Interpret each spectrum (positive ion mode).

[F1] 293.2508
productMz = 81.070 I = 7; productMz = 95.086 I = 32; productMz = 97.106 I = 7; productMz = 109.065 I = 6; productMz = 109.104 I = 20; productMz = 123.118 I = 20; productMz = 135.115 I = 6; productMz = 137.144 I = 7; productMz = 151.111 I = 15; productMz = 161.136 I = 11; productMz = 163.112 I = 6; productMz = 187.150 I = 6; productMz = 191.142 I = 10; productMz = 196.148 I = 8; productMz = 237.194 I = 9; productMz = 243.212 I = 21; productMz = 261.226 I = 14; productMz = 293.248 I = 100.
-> Mass differences fit CH4O to 261.226. Fragments with one fitting formula: 123.118 C9H15+, 81.070 C6H9+. No confident formula. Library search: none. Retention 6.9 min.

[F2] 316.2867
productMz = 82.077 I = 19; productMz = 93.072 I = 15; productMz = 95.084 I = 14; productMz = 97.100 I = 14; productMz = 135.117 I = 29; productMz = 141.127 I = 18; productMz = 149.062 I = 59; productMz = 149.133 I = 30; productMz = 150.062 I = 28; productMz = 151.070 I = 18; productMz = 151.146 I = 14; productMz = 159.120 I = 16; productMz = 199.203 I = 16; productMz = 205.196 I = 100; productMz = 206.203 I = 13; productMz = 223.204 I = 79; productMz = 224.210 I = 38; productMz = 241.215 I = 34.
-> Fragments with one fitting formula: 97.100 C7H13+. No confident formula. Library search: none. Retention 6.4 min.

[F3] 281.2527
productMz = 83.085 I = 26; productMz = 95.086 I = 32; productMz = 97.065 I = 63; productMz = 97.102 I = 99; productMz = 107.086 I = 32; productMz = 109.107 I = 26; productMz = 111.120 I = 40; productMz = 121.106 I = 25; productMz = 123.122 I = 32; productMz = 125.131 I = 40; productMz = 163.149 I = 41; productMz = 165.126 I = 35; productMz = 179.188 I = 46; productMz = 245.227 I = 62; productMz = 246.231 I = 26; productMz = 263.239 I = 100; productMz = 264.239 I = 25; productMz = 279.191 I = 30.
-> No confident formula. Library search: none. Retention 6.3 min.

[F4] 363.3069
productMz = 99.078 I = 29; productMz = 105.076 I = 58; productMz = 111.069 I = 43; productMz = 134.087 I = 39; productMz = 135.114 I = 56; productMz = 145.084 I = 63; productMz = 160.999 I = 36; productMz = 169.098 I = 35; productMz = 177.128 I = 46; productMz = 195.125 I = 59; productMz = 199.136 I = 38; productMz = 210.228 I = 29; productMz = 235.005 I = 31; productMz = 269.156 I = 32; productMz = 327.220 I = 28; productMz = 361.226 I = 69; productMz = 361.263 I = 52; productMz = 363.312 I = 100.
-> Ion formula C20H43O5+; adduct and structure open. A better scan would help confirm this. Some main peaks are unassigned, so the spectrum may be mixed. Retention 6.8 min.

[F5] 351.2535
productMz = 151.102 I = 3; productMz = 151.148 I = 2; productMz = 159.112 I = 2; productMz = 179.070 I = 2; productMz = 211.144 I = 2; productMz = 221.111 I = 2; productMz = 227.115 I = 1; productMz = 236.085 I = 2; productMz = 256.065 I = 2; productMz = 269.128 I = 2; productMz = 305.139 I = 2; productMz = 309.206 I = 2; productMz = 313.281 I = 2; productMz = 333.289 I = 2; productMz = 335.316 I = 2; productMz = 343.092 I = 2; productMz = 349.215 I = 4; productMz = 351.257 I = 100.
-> Mass differences fit C3H6 to 309.206. Fragments with one fitting formula: 151.148 C11H19+. No confident formula. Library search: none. Retention 6.8 min.

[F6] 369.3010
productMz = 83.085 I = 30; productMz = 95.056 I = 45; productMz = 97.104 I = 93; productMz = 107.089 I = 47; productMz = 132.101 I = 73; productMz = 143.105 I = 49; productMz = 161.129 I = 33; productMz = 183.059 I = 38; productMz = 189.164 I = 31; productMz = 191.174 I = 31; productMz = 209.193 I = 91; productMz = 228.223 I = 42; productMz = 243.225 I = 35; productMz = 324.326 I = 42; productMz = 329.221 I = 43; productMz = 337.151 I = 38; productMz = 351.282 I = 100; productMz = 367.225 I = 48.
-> Ion formula probably C22H41O4+. A better scan would help confirm this. Some main peaks are unassigned, so the spectrum may be mixed. Retention 7.6 min.

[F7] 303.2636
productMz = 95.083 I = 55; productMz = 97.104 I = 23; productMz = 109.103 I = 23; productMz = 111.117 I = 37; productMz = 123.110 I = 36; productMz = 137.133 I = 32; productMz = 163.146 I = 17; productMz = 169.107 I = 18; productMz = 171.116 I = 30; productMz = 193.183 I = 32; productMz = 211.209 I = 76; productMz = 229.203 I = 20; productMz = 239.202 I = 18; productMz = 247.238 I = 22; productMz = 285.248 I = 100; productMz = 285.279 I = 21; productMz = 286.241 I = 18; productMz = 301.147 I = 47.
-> Ion formula probably C16H35N2O3+. Some main peaks are unassigned, so the spectrum may be mixed. Retention 6.4 min.

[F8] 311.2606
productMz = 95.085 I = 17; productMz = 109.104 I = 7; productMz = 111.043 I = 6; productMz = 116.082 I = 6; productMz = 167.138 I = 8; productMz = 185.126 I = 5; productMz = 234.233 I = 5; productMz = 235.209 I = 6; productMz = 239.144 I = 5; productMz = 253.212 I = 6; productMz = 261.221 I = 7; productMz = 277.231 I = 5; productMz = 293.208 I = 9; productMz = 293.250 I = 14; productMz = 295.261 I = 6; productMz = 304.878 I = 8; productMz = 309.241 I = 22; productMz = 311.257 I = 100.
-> Mass differences fit H2O to 293.250. Fragments with one fitting formula: 95.085 C7H11+. No confident formula. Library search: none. Retention 6.8 min.

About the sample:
Source: Homo sapiens
Acquired on: maXis
Preparation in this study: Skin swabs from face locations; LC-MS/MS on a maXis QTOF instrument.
Sample metadata: treatment: no cleanser (washout, water only); material: facial skin swab; time: end of washout, week 4
Project: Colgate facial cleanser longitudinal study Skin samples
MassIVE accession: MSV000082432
